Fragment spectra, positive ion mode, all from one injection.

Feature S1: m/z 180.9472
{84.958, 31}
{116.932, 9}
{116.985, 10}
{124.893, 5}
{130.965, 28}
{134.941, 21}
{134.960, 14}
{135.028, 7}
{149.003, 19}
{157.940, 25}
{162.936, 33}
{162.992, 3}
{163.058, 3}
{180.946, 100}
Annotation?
Likely inorganic or metal-containing ion. A better scan would help confirm this. Retention time: 3.6 min.

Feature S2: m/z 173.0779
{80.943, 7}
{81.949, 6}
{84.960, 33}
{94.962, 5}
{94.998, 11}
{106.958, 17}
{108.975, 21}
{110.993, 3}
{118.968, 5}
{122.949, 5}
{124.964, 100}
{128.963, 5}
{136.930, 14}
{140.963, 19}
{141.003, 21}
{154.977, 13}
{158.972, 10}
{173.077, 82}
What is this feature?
Likely inorganic or metal-containing ion. A better scan would help confirm this. Retention time: 3.6 min.

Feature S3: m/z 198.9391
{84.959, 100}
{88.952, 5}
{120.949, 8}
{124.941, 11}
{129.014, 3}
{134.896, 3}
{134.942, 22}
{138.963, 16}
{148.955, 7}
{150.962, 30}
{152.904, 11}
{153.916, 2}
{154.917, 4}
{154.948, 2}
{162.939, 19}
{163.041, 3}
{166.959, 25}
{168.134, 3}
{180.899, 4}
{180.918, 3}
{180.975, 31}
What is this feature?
Likely inorganic or metal-containing ion. Retention time: 3.6 min.

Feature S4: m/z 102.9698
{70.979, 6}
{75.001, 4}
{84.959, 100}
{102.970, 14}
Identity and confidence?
Likely inorganic or metal-containing ion. Retention time: 3.7 min.

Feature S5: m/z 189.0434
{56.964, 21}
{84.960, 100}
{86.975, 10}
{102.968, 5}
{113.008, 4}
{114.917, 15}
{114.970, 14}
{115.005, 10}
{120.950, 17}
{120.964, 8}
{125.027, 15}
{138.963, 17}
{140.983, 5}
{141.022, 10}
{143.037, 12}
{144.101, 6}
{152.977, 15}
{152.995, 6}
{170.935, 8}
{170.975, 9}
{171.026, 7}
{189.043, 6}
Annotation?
Likely calcium adduct ion: CaC6H13O4+. Retention time: 3.7 min.

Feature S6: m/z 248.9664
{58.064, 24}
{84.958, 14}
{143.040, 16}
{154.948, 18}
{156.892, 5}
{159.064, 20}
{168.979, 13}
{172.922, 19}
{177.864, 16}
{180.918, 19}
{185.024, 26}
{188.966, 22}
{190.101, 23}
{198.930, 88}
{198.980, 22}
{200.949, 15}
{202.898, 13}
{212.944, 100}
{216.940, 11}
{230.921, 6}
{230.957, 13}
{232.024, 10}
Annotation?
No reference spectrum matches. No confident formula. Mass differences fit H2O to 230.957, CH4O to 216.940, 2 H2O to 212.944. Retention time: 3.8 min.

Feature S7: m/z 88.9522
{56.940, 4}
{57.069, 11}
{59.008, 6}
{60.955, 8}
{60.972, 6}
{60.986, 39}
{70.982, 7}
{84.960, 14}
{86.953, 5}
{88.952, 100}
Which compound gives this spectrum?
Likely inorganic or metal-containing ion. Retention time: 3.8 min.

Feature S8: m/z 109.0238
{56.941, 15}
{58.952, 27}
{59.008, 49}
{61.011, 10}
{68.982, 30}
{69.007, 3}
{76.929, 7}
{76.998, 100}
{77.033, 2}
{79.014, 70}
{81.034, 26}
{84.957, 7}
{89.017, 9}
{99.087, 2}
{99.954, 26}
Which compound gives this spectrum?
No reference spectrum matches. No confident formula. Mass differences fit CH2O to 79.014, CH4O to 76.998. Retention time: 3.8 min.

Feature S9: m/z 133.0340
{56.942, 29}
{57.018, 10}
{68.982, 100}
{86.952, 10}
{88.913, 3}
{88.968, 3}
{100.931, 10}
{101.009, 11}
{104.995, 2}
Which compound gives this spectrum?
Likely magnesium adduct ion: MgC3H9O4+. Retention time: 3.8 min.

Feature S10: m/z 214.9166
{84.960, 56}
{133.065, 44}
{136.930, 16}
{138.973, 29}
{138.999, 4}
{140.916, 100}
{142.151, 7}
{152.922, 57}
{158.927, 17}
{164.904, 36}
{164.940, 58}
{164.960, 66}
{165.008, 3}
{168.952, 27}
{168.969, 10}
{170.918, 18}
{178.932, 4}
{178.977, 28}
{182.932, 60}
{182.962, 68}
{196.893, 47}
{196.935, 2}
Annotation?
Likely inorganic or metal-containing ion. A better scan would help confirm this. Retention time: 3.8 min.

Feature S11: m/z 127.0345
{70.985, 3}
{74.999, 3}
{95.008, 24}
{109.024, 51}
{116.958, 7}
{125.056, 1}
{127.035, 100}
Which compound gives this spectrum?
Likely magnesium adduct ion: MgC3H7N2O2+. A better scan would help confirm this. Retention time: 3.9 min.

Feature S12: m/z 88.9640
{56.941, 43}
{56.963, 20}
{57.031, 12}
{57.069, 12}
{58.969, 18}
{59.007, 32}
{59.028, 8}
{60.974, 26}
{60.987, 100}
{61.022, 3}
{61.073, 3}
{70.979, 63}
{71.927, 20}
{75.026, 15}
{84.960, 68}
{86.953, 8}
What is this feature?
Likely inorganic or metal-containing ion. Retention time: 3.9 min.

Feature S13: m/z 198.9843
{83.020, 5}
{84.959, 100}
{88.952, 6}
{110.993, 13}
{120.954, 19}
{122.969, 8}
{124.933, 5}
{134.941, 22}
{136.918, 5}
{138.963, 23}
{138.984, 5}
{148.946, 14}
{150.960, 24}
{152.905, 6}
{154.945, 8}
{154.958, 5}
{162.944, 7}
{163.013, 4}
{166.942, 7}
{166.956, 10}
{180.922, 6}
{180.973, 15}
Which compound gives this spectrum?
Likely inorganic or metal-containing ion. Retention time: 4.0 min.

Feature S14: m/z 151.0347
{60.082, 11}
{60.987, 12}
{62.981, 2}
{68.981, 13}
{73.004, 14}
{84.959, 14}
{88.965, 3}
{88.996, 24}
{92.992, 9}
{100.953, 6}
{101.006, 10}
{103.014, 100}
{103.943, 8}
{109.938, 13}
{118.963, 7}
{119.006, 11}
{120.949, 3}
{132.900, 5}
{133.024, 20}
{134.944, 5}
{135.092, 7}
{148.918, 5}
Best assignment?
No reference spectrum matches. Tentative formulas, best first: C3H7N2O5+ 0.42. Mass differences fit H2O to 133.024. Retention time: 4.0 min.

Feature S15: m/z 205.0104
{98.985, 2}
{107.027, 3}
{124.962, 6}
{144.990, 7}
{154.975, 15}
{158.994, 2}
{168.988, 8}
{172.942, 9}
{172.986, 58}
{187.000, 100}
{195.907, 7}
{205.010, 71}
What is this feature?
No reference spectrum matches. Tentative formulas, best first: C5H10KO6+ 0.57; C3H10O8P+ 0.10; C6H9N2O2S2+ 0.08. The first would be C5H10O6 as [M+K]+. If C5H10KO6+: fragments: 187.000 C5H8KO5+, 172.986 C4H6KO5+, 168.988 C5H6KO4+, 154.975 C4H4KO4+, 144.990 C3H6KO4+, 124.962 C3H2KO3+. Mass differences fit H2O to 187.000. Retention time: 4.0 min.

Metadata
Acquired on: 6545 Q-TOF LC/MS
Run type: blank
Title: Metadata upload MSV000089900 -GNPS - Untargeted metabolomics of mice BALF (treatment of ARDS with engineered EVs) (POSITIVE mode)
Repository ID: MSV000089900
